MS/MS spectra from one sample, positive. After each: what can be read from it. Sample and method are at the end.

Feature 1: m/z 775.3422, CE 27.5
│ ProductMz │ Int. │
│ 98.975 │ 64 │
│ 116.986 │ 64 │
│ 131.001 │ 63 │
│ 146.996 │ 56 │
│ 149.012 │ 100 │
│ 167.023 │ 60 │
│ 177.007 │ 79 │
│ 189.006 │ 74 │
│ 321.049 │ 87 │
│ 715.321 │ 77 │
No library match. Formula: undetermined. Precursor loses C2H4O2 to 715.321.

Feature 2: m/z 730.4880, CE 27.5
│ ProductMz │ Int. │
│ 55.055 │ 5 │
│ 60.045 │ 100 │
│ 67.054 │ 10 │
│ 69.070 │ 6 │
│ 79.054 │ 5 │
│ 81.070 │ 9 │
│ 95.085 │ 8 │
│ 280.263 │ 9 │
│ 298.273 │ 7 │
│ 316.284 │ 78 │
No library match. Ranked ion formulas (unconfirmed): C42H68NO9+ (97% of fragment height). If right, neutral C42H67NO9, [M+H]+. Assuming C42H68NO9+: assigned ions: 316.284 C18H38NO3+, 298.273 C18H36NO2+, 280.263 C18H34NO+, 95.085 C7H11+, 81.070 C6H9+, 79.054 C6H7+, 69.070 C5H9+, 67.054 C5H7+, 60.045 C2H6NO+, 55.055 C4H7+.

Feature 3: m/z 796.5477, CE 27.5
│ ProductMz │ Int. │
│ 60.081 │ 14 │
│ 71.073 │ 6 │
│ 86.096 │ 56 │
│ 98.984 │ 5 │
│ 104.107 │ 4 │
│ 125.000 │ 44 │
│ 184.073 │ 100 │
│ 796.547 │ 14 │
Ion C44H79NO9P+, likely [M+H]+ of C44H78NO9P; structure open. Likely class: Glycerophospholipids.
Peaks: 60.081 = C3H10N+ | 86.096 = C5H12N+ | 98.984 = H4O4P+ | 104.107 = C5H14NO+ | 125.000 = C2H6O4P+ | 184.073 = C5H15NO4P+ | 796.547 = C44H79NO9P+ precursor

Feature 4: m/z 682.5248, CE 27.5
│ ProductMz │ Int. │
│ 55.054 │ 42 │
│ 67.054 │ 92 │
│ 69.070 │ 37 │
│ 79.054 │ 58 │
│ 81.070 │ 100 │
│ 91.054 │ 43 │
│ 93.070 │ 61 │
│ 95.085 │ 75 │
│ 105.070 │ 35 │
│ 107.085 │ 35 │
Ion formula probably C39H72NO8+.
Peaks: 55.054 = C4H7+ | 67.054 = C5H7+ | 69.070 = C5H9+ | 79.054 = C6H7+ | 81.070 = C6H9+ | 91.054 = C7H7+ | 93.070 = C7H9+ | 95.085 = C7H11+ | 105.070 = C8H9+ | 107.085 = C8H11+

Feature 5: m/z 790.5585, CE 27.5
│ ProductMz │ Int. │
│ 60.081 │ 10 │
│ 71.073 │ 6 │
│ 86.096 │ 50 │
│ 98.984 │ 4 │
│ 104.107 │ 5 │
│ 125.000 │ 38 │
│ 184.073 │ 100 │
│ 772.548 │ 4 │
A weak lead: PC 34:2;O2, C42H80NO10P, [M+H]+.
Peaks: 60.081 = C3H10N+ | 86.096 = C5H12N+ | 98.984 = H4O4P+ | 104.107 = C5H14NO+ | 125.000 = C2H6O4P+ | 184.073 = C5H15NO4P+ | 772.548 = C42H79NO9P+ (H2O lost)

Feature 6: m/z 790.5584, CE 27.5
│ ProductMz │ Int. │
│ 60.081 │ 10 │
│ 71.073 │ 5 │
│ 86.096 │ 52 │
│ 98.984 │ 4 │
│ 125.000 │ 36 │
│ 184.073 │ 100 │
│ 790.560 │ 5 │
A weak lead: PC 34:2;O2, C42H80NO10P, [M+H]+.
Peaks: 60.081 = C3H10N+ | 86.096 = C5H12N+ | 98.984 = H4O4P+ | 125.000 = C2H6O4P+ | 184.073 = C5H15NO4P+ | 790.560 = C42H81NO10P+ precursor

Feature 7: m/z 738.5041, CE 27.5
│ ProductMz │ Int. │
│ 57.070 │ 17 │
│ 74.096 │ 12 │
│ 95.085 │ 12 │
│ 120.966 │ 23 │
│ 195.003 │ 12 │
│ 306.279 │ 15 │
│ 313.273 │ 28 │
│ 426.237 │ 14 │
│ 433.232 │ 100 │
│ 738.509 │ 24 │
[M+Na]+ of C39H74NO8P; probably LNAPE 16:0/N-18:2, CCCCCC=CCC=CCCCCCCCC(=O)NCCOP(=O)(O)OCC(O)COC(=O)CCCCCCCCCCCCCCC or a near isomer.
Peaks: 57.070 = C4H9+ | 74.096 = C4H12N+ | 95.085 = C7H11+ | 195.003 = C3H9NaO6P+ | 306.279 = C20H36NO+ | 313.273 = C19H37O3+ | 426.237 = C20H38NNaO5P+ | 433.232 = C19H39NaO7P+ | 738.509 = C39H74NNaO8P+ precursor
Ranked candidates for C39H74NO8P [M+Na]+: LNAPE 16:0/N-18:2, CCCCCC=CCC=CCCCCCCCC(=O)NCCOP(=O)(O)OCC(O)COC(=O)CCCCCCCCCCCCCCC: 0.73 | none of these: 0.27

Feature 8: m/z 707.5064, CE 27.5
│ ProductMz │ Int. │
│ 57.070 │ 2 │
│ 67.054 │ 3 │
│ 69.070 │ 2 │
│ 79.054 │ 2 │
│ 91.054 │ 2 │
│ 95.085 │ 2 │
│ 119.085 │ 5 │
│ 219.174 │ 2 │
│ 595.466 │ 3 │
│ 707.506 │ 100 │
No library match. Formula: undetermined. Low-mass fragments fit 119.085 C9H11+, 95.085 C7H11+, 91.054 C7H7+, 79.054 C6H7+, 69.070 C5H9+, 67.054 C5H7+, 57.070 C4H9+. Possible markers: 91.054 (benzyl or tropylium).

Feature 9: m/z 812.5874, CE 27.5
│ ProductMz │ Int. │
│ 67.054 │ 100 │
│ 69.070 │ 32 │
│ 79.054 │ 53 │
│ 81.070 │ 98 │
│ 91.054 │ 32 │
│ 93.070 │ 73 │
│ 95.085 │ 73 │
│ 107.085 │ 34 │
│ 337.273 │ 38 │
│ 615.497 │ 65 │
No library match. Formula: undetermined. Low-mass fragments fit 107.085 C8H11+, 95.085 C7H11+, 93.070 C7H9+, 91.054 C7H7+, 81.070 C6H9+, 79.054 C6H7+, 69.070 C5H9+, 67.054 C5H7+. Possible markers: 91.054 (benzyl or tropylium).

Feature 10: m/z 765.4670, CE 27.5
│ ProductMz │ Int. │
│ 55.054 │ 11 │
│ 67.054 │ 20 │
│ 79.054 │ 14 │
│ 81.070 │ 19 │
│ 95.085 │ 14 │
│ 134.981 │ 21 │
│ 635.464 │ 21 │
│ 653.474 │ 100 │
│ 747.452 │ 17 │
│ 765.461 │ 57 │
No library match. Formula: undetermined. Low-mass fragments fit 95.085 C7H11+, 81.070 C6H9+, 79.054 C6H7+, 67.054 C5H7+, 55.054 C4H7+.

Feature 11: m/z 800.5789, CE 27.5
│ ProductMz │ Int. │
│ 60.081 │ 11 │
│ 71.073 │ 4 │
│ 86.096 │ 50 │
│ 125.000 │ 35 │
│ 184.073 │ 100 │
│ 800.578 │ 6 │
Ion formula probably C44H83NO9P+.
Peaks: 60.081 = C3H10N+ | 86.096 = C5H12N+ | 125.000 = C2H6O4P+ | 184.073 = C5H15NO4P+ | 800.578 = C44H83NO9P+ precursor

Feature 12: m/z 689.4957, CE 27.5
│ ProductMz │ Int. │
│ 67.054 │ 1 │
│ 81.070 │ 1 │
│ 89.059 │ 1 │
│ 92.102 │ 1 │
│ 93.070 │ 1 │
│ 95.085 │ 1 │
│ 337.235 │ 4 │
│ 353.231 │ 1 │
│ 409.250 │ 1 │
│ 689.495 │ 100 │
Ion formula probably C39H70NaO8+.
Peaks: 67.054 = C5H7+ | 81.070 = C6H9+ | 93.070 = C7H9+ | 95.085 = C7H11+ | 337.235 = C18H34NaO4+ | 353.231 = C20H33O5+ | 689.495 = C39H70NaO8+ precursor

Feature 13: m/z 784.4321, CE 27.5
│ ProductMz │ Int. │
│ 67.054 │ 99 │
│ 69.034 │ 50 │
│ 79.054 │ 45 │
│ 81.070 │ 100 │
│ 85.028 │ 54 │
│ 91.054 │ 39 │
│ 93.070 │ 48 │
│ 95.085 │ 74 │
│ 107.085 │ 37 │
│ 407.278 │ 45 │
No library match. Formula: undetermined. Low-mass fragments fit 107.085 C8H11+, 95.085 C7H11+, 93.070 C7H9+, 91.054 C7H7+, 85.028 C4H5O2+, 81.070 C6H9+, 79.054 C6H7+, 69.034 C4H5O+, 67.054 C5H7+. Possible markers: 91.054 (benzyl or tropylium).

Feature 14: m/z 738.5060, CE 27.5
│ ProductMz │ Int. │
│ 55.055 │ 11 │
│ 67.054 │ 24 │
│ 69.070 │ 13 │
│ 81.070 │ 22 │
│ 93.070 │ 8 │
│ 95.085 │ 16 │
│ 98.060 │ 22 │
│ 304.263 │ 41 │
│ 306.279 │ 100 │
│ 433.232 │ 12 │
Ion formula probably C41H73NO8P+. Likely class: Glycerophospholipids.
Peaks: 55.055 = C4H7+ | 67.054 = C5H7+ | 69.070 = C5H9+ | 81.070 = C6H9+ | 93.070 = C7H9+ | 95.085 = C7H11+ | 98.060 = C5H8NO+ | 304.263 = C20H34NO+ | 306.279 = C20H36NO+

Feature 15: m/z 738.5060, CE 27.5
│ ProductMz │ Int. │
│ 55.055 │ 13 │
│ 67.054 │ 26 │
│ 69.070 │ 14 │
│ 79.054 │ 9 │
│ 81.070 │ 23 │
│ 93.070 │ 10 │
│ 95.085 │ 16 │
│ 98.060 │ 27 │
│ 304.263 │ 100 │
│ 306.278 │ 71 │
Ion formula probably C41H73NO8P+.
Peaks: 55.055 = C4H7+ | 67.054 = C5H7+ | 69.070 = C5H9+ | 79.054 = C6H7+ | 81.070 = C6H9+ | 93.070 = C7H9+ | 95.085 = C7H11+ | 98.060 = C5H8NO+ | 304.263 = C20H34NO+ | 306.278 = C20H36NO+

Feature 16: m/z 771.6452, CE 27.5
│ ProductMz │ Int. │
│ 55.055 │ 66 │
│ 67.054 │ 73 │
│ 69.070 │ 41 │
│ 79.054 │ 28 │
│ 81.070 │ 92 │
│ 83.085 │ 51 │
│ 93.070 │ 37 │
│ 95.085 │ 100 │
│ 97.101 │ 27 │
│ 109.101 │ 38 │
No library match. Formula: undetermined. Low-mass fragments fit 109.101 C8H13+, 97.101 C7H13+, 95.085 C7H11+, 93.070 C7H9+, 83.085 C6H11+, 81.070 C6H9+, 79.054 C6H7+, 69.070 C5H9+, 67.054 C5H7+, 55.055 C4H7+.

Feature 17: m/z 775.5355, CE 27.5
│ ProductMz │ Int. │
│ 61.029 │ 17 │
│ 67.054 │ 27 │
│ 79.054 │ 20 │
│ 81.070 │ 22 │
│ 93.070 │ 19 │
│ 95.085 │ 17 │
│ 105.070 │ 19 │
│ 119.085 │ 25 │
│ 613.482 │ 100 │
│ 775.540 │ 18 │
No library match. Formula: undetermined. Precursor loses C6H10O5 to 613.482. Low-mass fragments fit 119.085 C9H11+, 105.070 C8H9+, 95.085 C7H11+, 93.070 C7H9+, 81.070 C6H9+, 79.054 C6H7+, 67.054 C5H7+, 61.029 C2H5O2+.

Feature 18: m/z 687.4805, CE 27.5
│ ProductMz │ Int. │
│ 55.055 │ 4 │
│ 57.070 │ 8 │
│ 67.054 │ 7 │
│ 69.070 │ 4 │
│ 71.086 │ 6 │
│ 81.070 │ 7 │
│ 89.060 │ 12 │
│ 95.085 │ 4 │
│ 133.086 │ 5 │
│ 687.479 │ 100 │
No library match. Ranked ion formulas (unconfirmed): C39H68NaO8+ (100% of fragment height). Low-mass fragments fit 133.086 C6H13O3+, 95.085 C7H11+, 89.060 C4H9O2+, 81.070 C6H9+, 71.086 C5H11+, 69.070 C5H9+, 67.054 C5H7+, 57.070 C4H9+, 55.055 C4H7+. Possible markers: 133.086 (polyethylene glycol unit), 89.060 (polyethylene glycol unit).

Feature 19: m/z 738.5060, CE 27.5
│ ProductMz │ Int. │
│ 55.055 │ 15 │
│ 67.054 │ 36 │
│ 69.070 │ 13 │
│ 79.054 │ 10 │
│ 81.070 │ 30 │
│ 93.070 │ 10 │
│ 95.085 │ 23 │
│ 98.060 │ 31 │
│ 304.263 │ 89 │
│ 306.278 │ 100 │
Ion formula probably C41H73NO8P+.
Peaks: 55.055 = C4H7+ | 67.054 = C5H7+ | 69.070 = C5H9+ | 79.054 = C6H7+ | 81.070 = C6H9+ | 93.070 = C7H9+ | 95.085 = C7H11+ | 98.060 = C5H8NO+ | 304.263 = C20H34NO+ | 306.278 = C20H36NO+

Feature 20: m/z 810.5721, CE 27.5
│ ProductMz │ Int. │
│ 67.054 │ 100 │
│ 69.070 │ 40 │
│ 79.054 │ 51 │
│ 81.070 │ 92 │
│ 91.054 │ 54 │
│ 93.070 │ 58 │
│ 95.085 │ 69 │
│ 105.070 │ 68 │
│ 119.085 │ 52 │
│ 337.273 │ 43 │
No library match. Formula: undetermined. Low-mass fragments fit 119.085 C9H11+, 105.070 C8H9+, 95.085 C7H11+, 93.070 C7H9+, 91.054 C7H7+, 81.070 C6H9+, 79.054 C6H7+, 69.070 C5H9+, 67.054 C5H7+. Possible markers: 91.054 (benzyl or tropylium).

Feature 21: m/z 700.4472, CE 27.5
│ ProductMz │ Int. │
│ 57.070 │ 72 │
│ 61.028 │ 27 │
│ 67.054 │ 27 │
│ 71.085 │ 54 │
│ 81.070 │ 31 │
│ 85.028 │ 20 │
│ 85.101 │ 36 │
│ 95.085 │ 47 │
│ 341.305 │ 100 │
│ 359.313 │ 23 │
Ion formula probably C33H66NO14+.
Peaks: 57.070 = C4H9+ | 61.028 = C2H5O2+ | 67.054 = C5H7+ | 71.085 = C5H11+ | 81.070 = C6H9+ | 85.028 = C4H5O2+ | 85.101 = C6H13+ | 95.085 = C7H11+ | 341.305 = C21H41O3+

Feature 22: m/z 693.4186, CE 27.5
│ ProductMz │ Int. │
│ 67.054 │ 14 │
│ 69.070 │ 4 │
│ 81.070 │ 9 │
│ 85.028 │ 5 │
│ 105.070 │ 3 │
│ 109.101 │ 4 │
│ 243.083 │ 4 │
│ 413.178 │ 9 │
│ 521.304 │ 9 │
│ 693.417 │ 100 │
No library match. Formula: undetermined. Low-mass fragments fit 109.101 C8H13+, 105.070 C8H9+, 85.028 C4H5O2+, 81.070 C6H9+, 69.070 C5H9+, 67.054 C5H7+.

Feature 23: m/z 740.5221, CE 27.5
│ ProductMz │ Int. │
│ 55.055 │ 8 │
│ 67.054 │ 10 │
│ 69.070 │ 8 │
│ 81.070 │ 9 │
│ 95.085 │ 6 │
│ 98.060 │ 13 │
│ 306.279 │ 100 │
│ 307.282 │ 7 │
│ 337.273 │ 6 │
Ion C41H75NO8P+, likely [M+H]+ of C41H74NO8P; structure open.
Peaks: 55.055 = C4H7+ | 67.054 = C5H7+ | 69.070 = C5H9+ | 81.070 = C6H9+ | 95.085 = C7H11+ | 98.060 = C5H8NO+ | 306.279 = C20H36NO+ | 337.273 = C21H37O3+
Ranked candidates for C41H74NO8P [M+H]+: LNAPE 18:2/N-18:2, CCCCCC=CCC=CCCCCCCCC(=O)NCCOP(=O)(O)OCC(O)COC(=O)CCCCCCCC=CCC=CCCCCC: 0.30 | none of these: 0.70

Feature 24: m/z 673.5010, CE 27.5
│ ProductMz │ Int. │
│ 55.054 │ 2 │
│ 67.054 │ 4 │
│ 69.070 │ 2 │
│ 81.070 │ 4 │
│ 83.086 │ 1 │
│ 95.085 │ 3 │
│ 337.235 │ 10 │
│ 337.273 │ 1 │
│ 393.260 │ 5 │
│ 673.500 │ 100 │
Ion formula probably C39H70NaO7+.
Peaks: 55.054 = C4H7+ | 67.054 = C5H7+ | 69.070 = C5H9+ | 81.070 = C6H9+ | 83.086 = C6H11+ | 95.085 = C7H11+ | 337.235 = C18H34NaO4+ | 337.273 = C21H37O3+ | 393.260 = C21H38NaO5+ | 673.500 = C39H70NaO7+ precursor

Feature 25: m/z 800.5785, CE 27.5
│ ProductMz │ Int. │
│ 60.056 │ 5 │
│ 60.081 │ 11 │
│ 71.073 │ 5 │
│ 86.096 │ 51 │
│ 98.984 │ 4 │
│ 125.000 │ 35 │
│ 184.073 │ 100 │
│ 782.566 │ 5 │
Ion formula probably C44H83NO9P+. Likely class: Glycerophospholipids.
Peaks: 60.081 = C3H10N+ | 86.096 = C5H12N+ | 98.984 = H4O4P+ | 125.000 = C2H6O4P+ | 184.073 = C5H15NO4P+ | 782.566 = C44H81NO8P+ (H2O lost)

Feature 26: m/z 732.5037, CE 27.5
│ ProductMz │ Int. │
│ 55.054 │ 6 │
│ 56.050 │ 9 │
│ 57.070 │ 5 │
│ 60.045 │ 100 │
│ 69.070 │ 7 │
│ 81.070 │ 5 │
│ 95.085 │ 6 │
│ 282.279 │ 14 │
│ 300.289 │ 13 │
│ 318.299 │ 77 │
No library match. Ranked ion formulas (unconfirmed): C42H70NO9+ (97% of fragment height). If right, neutral C42H69NO9, [M+H]+. Assuming C42H70NO9+: assigned ions: 318.299 C18H40NO3+, 300.289 C18H38NO2+, 282.279 C18H36NO+, 95.085 C7H11+, 81.070 C6H9+, 69.070 C5H9+, 60.045 C2H6NO+, 57.070 C4H9+, 56.050 C3H6N+, 55.054 C4H7+.

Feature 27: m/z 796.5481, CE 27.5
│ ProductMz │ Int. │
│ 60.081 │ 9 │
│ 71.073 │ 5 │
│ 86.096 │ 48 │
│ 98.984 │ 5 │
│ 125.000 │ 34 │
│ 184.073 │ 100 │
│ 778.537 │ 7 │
Ion C44H79NO9P+, likely [M+H]+ of C44H78NO9P; structure open.
Peaks: 60.081 = C3H10N+ | 86.096 = C5H12N+ | 98.984 = H4O4P+ | 125.000 = C2H6O4P+ | 184.073 = C5H15NO4P+ | 778.537 = C44H77NO8P+ (H2O lost)

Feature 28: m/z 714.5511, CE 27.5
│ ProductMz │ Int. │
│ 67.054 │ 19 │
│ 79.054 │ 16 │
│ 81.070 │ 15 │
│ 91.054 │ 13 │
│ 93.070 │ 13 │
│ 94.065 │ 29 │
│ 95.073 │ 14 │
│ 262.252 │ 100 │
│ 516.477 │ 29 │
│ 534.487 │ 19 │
A weak lead: HexCer 34:2;O3, C40H75NO9, [M+H]+.
Peaks: 67.054 = C5H7+ | 79.054 = C6H7+ | 81.070 = C6H9+ | 91.054 = C7H7+ | 93.070 = C7H9+ | 94.065 = C6H8N+ | 262.252 = C18H32N+ | 516.477 = C34H62NO2+ (C6H14O7 lost) | 534.487 = C34H64NO3+ (C6H12O6 lost)

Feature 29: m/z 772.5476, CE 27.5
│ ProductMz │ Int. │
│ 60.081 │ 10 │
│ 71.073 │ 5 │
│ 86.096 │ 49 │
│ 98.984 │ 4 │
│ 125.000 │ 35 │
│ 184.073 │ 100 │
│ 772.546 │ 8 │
Likely the lipid PC 34:3;O (C42H78NO9P, [M+H]+).
Peaks: 60.081 = C3H10N+ | 86.096 = C5H12N+ | 98.984 = H4O4P+ | 125.000 = C2H6O4P+ | 184.073 = C5H15NO4P+ | 772.546 = C42H79NO9P+ precursor

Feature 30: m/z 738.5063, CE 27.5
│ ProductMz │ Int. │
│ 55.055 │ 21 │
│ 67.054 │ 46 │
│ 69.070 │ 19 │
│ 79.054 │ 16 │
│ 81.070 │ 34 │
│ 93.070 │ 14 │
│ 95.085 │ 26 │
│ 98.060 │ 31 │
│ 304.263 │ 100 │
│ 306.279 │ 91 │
Ion C41H73NO8P+, likely [M+H]+ of C41H72NO8P; structure open. Likely class: Glycerophospholipids.
Peaks: 55.055 = C4H7+ | 67.054 = C5H7+ | 69.070 = C5H9+ | 79.054 = C6H7+ | 81.070 = C6H9+ | 93.070 = C7H9+ | 95.085 = C7H11+ | 98.060 = C5H8NO+ | 304.263 = C20H34NO+ | 306.279 = C20H36NO+
Ranked candidates for C41H72NO8P [M+H]+: CCC=CCC=CCC=CCCCCCCCC(=O)OCC(O)COP(=O)(O)OCCNC(=O)CCCCCCCC=CCC=CCCCCC: 0.24 | none of these: 0.76

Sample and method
Study organism: Triticum aestivum
Mass spectrometer: Q Exactive
Study: Reference metabolome of Triticum aestivum, several tissues, redundant spectra removed
